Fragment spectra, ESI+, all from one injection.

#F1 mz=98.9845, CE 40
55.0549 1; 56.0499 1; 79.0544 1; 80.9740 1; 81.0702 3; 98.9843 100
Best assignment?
Ion formula H4O4P+; adduct and structure open. May be an in-source fragment. Eluted at 89 s.

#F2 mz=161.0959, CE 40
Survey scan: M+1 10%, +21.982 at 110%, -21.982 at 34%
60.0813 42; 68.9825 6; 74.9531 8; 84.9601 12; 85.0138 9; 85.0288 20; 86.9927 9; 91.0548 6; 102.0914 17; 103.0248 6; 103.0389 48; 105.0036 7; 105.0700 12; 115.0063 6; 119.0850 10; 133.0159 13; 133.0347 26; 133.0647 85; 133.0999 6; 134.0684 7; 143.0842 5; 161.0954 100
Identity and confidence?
Ion formula C11H13O+; adduct and structure open. Eluted at 89 s.

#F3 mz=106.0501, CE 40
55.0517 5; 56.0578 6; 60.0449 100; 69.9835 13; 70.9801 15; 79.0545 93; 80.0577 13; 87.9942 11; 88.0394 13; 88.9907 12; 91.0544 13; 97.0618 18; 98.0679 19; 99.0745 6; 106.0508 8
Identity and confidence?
[M+H]+ of C3H7NO3, probably SERINE, NC(CO)C(=O)O. Some main peaks are unassigned, so the spectrum may be mixed. The spectrum may be mixed. Eluted at 89 s.

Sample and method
Source: Homo sapiens
Acquired on: Thermo Orbitrap Exploris 120
Method: positive ion mode, C18
Material: whole blood
Sample: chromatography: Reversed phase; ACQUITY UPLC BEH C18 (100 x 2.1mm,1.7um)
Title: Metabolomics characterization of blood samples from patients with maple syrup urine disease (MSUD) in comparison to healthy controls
